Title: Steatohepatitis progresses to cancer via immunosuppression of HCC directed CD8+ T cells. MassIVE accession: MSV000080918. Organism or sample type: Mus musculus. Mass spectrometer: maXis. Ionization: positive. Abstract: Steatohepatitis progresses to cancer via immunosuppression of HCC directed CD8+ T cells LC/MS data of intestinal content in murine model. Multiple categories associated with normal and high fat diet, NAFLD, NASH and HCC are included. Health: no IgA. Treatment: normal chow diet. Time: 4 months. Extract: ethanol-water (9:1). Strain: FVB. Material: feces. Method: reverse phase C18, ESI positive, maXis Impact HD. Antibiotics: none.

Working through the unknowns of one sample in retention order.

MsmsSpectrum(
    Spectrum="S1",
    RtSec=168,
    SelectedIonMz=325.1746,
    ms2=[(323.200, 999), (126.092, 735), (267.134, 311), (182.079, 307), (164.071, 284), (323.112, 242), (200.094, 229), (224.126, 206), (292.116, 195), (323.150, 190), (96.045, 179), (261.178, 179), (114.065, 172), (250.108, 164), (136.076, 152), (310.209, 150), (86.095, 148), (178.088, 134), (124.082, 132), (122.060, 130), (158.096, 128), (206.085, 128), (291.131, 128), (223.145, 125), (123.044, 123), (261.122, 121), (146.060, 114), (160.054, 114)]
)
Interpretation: Best ion formula, uncertain: C16H25N2O5+. A better scan would help confirm this.

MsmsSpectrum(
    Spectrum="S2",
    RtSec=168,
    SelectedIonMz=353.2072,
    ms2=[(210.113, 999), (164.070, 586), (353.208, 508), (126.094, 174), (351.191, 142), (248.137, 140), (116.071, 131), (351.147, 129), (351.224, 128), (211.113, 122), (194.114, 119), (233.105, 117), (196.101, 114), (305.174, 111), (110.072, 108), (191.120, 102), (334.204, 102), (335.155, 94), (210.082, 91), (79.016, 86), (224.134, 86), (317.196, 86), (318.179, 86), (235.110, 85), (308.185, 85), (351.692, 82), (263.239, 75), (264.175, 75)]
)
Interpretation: Best ion formula, uncertain: C18H29N2O5+. This spectrum alone may not be enough to confirm it. Confidence 0.72.
Peak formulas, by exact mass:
  116.071 C5H10NO2+
  164.070 C9H10NO2+ (loss of C9H19NO3)
  210.113 C11H16NO3+ (loss of C7H13NO2)
  233.105 C13H15NO3+•
  308.185 C17H26NO4+ (loss of CH3NO)
  353.208 C18H29N2O5+ (precursor)

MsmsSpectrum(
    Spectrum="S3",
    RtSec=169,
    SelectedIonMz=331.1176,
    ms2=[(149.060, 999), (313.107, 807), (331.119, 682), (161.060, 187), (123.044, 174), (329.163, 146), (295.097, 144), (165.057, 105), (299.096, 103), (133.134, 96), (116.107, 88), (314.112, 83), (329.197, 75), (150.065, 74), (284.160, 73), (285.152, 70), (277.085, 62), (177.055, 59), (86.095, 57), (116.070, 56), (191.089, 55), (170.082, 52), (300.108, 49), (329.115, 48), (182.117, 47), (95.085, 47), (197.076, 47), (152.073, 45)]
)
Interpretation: Ion C18H19O6+, likely [M+H]+ of C18H18O6; structure open. Confidence 0.80.
Peak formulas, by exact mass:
  95.085 C7H11+
  123.044 C7H7O2+
  149.060 C9H9O2+ (loss of C9H10O4)
  161.060 C10H9O2+ (loss of C8H10O4)
  177.055 C10H9O3+ (loss of C8H10O3)
  277.085 C18H13O3+ (loss of 3 H2O)
  295.097 C18H15O4+ (loss of 2 H2O)
  313.107 C18H17O5+ (loss of H2O)
  331.119 C18H19O6+ (precursor)

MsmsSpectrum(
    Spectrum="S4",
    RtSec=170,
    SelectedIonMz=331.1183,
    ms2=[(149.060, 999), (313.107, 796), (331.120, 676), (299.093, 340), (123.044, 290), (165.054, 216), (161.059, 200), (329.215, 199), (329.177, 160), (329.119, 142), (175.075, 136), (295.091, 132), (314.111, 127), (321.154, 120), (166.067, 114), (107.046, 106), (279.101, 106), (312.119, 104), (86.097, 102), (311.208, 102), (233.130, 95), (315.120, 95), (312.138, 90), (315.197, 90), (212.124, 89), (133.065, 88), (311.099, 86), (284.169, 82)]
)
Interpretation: Formula candidates: C19H15N4O2+ (56% of fragment height). Mass differences fit H2O to 313.107, CH4O to 299.093. Low-mass fragments fit 86.097 C5H12N+.

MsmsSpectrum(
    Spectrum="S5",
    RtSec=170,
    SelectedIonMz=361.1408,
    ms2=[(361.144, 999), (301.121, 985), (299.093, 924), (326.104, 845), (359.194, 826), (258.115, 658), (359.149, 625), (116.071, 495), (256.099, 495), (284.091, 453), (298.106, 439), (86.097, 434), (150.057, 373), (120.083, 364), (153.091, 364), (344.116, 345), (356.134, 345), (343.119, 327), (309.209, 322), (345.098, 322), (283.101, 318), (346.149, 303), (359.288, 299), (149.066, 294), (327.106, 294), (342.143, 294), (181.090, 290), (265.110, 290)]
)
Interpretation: Mass differences fit H2O + NH3 to 326.104. Low-mass fragments fit 153.091 C9H13O2+, 116.071 C5H10NO2+.

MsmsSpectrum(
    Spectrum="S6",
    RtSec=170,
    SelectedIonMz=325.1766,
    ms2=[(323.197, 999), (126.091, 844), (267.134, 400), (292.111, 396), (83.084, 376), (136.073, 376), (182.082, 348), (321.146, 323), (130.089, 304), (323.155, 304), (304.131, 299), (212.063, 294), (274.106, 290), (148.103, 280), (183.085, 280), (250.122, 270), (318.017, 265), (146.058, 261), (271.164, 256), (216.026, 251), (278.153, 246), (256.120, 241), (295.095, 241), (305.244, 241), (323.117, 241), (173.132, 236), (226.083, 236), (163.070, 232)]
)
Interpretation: Best ion formula, uncertain: C16H25N2O5+. A better scan would help confirm this.

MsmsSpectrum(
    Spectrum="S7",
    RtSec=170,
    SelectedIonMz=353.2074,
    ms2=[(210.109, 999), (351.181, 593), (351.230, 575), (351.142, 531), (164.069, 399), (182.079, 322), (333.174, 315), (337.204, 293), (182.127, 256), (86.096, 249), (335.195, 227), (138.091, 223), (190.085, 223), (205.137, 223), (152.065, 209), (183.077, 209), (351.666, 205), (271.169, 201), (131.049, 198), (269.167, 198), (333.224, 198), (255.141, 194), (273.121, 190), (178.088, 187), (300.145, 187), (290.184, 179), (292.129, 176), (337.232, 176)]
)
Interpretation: Low-mass fragments fit 138.091 C8H12NO+, 86.096 C5H12N+. Commonly read as 86.096 (leucine or isoleucine immonium), though other structures fit.

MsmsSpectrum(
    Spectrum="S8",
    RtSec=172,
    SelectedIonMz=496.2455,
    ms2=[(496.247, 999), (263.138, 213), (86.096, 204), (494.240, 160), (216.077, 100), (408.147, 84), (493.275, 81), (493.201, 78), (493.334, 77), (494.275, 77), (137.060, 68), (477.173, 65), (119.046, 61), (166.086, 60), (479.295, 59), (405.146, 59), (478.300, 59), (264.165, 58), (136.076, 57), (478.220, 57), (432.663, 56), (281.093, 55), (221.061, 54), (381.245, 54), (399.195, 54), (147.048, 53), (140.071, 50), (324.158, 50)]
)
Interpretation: Low-mass fragments fit 140.071 C7H10NO2+, 136.076 C8H10NO+, 86.096 C5H12N+. Commonly read as 136.076 (tyrosine immonium), 86.096 (leucine or isoleucine immonium), though other structures fit.

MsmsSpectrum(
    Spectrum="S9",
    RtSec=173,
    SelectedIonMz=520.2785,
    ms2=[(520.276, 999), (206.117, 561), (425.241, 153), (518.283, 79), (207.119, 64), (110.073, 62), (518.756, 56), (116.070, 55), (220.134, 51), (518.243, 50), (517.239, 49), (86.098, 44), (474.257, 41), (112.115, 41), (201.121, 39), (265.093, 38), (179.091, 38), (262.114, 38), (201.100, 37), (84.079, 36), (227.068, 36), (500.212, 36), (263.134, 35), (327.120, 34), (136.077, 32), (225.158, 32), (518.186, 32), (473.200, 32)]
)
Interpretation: Low-mass fragments fit 116.070 C5H10NO2+.

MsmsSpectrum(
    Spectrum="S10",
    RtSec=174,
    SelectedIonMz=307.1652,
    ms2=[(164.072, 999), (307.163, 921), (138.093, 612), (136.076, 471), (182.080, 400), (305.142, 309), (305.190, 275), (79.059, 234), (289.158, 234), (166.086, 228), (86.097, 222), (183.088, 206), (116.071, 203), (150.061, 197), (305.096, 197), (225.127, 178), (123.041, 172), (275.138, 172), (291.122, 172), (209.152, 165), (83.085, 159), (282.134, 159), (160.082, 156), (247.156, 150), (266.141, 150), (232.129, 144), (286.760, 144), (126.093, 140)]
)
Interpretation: Mass differences fit CH4O to 275.138. Low-mass fragments fit 136.076 C8H10NO+, 116.071 C5H10NO2+, 86.097 C5H12N+. Commonly read as 136.076 (tyrosine immonium), 86.097 (leucine or isoleucine immonium), though other structures fit.

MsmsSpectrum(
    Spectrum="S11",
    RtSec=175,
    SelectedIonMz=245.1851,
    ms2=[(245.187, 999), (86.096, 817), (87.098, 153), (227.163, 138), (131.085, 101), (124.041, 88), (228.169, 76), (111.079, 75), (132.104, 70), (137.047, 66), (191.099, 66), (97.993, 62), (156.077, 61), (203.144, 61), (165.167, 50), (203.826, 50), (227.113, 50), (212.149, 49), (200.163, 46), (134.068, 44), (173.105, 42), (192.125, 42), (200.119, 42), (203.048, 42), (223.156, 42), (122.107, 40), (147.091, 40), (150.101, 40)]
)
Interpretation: Ion C12H25N2O3+, likely [M+H]+ of C12H24N2O3; structure open. Class: Carboxylic acids and derivatives. A better scan would help confirm this. Confidence 0.84.
Peak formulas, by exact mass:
  86.096 C5H12N+ (loss of C7H13NO3)
  131.085 C10H11+ (loss of C2H14N2O3)
  147.091 C9H11N2+ (loss of C3H14O3)
  245.187 C12H25N2O3+ (precursor)
Candidates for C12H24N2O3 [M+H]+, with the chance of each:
  0.20 Leucylleucine, CC(C)CC(N)C(=O)NC(CC(C)C)C(=O)O
  0.07 H-Leu-Ile-OH, CCC(C)C(NC(=O)C(N)CC(C)C)C(=O)O
  0.03 H-Ile-Leu-OH, CCC(C)C(N)C(=O)NC(CC(C)C)C(=O)O
  0.70 none of these

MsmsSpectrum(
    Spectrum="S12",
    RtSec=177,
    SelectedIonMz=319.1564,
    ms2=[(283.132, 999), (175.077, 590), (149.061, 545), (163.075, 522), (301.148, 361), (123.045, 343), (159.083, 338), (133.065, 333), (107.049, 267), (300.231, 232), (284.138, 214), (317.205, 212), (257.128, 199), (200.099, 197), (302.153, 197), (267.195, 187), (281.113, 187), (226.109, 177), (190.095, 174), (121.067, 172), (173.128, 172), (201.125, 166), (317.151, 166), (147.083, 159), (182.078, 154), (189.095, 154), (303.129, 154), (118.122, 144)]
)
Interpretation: Low-mass fragments fit 107.049 C7H7O+.

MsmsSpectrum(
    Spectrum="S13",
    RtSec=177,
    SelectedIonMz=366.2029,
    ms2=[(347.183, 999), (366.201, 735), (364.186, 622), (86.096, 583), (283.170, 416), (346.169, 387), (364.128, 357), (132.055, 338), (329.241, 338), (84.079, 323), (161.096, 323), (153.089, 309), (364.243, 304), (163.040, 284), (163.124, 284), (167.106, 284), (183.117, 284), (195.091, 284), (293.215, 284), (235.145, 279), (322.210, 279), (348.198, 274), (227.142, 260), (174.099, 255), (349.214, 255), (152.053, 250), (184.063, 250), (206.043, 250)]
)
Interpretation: Best ion formula, uncertain: C18H28N3O5+. A better scan would help confirm this.

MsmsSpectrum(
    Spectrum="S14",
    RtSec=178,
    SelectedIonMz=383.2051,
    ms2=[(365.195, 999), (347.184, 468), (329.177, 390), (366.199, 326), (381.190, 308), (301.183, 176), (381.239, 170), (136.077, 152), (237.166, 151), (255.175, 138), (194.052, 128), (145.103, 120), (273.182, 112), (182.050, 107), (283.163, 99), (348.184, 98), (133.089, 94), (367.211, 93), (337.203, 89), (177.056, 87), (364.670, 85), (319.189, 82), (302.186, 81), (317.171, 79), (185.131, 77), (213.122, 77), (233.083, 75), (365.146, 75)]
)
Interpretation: Mass differences fit H2O to 365.195, 2 H2O to 347.184.

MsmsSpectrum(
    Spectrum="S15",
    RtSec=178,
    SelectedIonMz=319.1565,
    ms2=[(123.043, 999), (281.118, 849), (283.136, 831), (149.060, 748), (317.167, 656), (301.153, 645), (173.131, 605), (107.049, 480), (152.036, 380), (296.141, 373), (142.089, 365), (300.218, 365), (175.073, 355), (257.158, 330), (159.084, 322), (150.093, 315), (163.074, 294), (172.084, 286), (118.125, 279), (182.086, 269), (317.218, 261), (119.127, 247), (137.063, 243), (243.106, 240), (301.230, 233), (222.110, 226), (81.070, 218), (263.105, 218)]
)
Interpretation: Mass differences fit 2 H2O to 283.136. Low-mass fragments fit 107.049 C7H7O+, 81.070 C6H9+.

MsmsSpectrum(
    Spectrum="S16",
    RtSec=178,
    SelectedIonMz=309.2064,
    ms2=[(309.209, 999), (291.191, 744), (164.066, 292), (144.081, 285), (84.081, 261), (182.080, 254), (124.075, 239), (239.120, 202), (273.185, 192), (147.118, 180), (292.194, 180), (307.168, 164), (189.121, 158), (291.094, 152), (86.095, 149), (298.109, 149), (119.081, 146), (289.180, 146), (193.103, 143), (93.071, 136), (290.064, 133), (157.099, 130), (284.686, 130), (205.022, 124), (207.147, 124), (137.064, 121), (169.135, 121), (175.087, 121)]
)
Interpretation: Mass differences fit 2 H2O to 273.185. Low-mass fragments fit 144.081 C10H10N+, 119.081 C4H11N2O2+, 84.081 C5H10N+. Commonly read as 84.081 (lysine or pipecolate immonium), though other structures fit.

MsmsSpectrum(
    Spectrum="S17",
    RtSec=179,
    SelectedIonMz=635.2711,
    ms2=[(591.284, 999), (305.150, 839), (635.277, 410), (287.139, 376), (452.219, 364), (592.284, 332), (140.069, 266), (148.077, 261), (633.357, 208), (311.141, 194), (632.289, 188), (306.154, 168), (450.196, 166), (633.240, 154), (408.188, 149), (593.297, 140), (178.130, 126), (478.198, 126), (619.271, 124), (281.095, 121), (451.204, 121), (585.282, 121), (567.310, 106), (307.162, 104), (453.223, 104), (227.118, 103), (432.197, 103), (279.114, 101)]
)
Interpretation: Best ion formula, uncertain: C33H39N4O9+. Confidence 0.59.
Peak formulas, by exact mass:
  140.069 C5H8N4O+•
  227.118 C14H15N2O+
  287.139 C16H19N2O3+
  305.150 C16H21N2O4+
  311.141 C21H17N3+•
  450.196 C29H26N2O3+•
  451.204 C32H25N3+•
  452.219 C25H30N3O5+ (loss of C8H9NO4)
  635.277 C33H39N4O9+ (precursor)

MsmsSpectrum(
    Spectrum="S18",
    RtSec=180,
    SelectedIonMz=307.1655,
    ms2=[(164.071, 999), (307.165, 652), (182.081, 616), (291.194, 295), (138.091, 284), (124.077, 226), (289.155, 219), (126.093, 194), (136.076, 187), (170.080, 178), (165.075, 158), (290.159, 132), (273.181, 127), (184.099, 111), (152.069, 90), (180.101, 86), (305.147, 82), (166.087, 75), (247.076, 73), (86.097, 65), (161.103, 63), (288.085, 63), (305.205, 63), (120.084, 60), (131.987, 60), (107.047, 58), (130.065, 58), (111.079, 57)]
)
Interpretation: Ion C16H23N2O4+, likely [M+H]+ of C16H22N2O4; structure open. A better scan would help confirm this. Confidence 0.79.
Peak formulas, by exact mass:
  86.097 C5H12N+
  111.079 C7H11O+ (loss of C9H12N2O3)
  130.065 C9H8N+ (loss of C7H15NO4)
  136.076 C8H10NO+ (loss of C8H13NO3)
  138.091 C8H12NO+ (loss of C8H11NO3)
  164.071 C9H10NO2+ (loss of C7H13NO2)
  166.087 C9H12NO2+ (loss of C7H11NO2)
  182.081 C9H12NO3+ (loss of C7H11NO)
  184.099 C12H12N2+•
  289.155 C16H21N2O3+ (loss of H2O)
  307.165 C16H23N2O4+ (precursor)

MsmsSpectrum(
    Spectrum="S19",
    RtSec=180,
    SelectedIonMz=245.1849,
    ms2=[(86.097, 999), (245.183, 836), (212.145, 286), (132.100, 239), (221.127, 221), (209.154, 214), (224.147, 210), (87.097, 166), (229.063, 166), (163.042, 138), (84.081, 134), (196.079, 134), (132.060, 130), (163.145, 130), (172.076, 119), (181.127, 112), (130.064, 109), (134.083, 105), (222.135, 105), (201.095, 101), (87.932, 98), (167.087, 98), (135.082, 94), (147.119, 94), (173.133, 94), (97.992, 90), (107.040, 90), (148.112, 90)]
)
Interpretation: Low-mass fragments fit 86.097 C5H12N+, 84.081 C5H10N+. Commonly read as 86.097 (leucine or isoleucine immonium), though other structures fit.
